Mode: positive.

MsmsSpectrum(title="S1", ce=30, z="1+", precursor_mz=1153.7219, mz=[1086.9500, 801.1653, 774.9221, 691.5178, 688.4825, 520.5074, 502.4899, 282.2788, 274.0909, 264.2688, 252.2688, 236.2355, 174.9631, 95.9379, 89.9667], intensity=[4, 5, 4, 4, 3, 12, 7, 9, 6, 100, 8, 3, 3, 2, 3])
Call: Assigned ions: 264.2688 C18H34N+, 252.2688 C17H34N+. Tentatively GM3 d18:1/16:0, CCCCCCCCCCCCCC=CC(O)C(COC1OC(CO)C(OC2OC(CO)C(O)C(OC3(C(=O)O)CC(O)C(NC(C)=O)C(C(O)C(O)CO)O3)C2O)C(O)C1O)NC(=O)CCCCCCCCCCCCCCC or a related isomer (C57H104N2O21, [M+H]+). Class: Sphingolipids. tR 140 s.
Structure candidates for C57H104N2O21 [M+H]+, most likely first: GM3 d18:1/16:0, CCCCCCCCCCCCCC=CC(O)C(COC1OC(CO)C(OC2OC(CO)C(O)C(OC3(C(=O)O)CC(O)C(NC(C)=O)C(C(O)C(O)CO)O3)C2O)C(O)C1O)NC(=O)CCCCCCCCCCCCCCC, p=62% | other, p=38%

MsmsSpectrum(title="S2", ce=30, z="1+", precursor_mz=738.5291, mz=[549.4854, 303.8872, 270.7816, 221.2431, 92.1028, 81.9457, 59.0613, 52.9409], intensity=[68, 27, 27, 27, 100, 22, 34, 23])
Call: Best ion formula, uncertain: C38H77NO10P+. Much of the strong signal is not assigned to this ion. tR 148 s.

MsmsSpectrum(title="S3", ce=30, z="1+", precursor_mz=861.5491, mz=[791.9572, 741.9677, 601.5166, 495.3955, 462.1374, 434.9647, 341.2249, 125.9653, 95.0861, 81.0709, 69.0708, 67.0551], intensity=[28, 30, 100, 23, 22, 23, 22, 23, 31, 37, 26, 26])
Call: Fragment formulas: 95.0861 C7H11+, 81.0709 C6H9+. Tentatively the lipid PI 36:3 (C45H81O13P, [M+H]+). tR 148 s.

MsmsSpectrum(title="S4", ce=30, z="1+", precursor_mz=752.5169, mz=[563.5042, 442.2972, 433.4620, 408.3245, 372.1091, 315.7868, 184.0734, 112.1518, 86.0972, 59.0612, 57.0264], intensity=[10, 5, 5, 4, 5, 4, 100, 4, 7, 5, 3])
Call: Best ion formula, uncertain: C40H76NNaO8P+. This ion alone may not settle the call. tR 151 s.

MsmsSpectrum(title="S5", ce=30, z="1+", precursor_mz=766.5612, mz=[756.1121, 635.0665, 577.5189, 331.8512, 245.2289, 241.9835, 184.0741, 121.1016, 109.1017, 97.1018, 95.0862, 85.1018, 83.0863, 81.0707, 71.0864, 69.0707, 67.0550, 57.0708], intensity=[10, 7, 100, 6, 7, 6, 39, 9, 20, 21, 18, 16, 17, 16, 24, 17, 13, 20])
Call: Fragment formulas: 184.0741 C5H15NO4P+, 109.1017 C8H13+, 97.1018 C7H13+, 71.0864 C5H11+. Composition C40H81NO10P+; not identified further. Class: Glycerophospholipids. tR 158 s.

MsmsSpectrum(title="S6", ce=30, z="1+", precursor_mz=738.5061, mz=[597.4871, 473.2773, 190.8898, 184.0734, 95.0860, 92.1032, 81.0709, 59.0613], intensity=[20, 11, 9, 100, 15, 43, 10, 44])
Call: Fragments: 184.0734 C5H15NO4P+, 95.0860 C7H11+. Best ion formula, uncertain: C41H73NO8P+. tR 161 s.

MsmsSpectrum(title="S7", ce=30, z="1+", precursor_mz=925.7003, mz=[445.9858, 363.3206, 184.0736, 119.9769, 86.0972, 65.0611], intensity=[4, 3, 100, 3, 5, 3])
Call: Assigned ions: 184.0736 C5H15NO4P+, 86.0972 C5H12N+. Ion C52H98N2O9P+, likely [M+NH4]+ of C52H94NO9P; structure open. tR 166 s.
Structure candidates for C52H94NO9P [M+NH4]+, most likely first: CCCCCCCCCCCCCCCC(=O)OCC(COP(=O)([O-])OCC[N+](C)(C)C)OC(=O)OC1CCC2(C)C(=CCC3C2CCC2(C)C(C(C)CCCC(C)C)CCC32)C1, p=30% | other, p=70%

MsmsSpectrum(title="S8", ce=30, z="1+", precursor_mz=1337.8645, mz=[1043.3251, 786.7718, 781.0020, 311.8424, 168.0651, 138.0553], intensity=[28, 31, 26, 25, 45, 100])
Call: Ion C68H125N2O23+, likely [M+H]+ of C68H124N2O23; structure open. tR 177 s.

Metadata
Organism: Homo sapiens
Instrument: Thermo Q Exactive Orbitrap
Material: melanoma cells
Strain: A375
Method: positive ion mode, C18 reversed phase
Extract: methanol
This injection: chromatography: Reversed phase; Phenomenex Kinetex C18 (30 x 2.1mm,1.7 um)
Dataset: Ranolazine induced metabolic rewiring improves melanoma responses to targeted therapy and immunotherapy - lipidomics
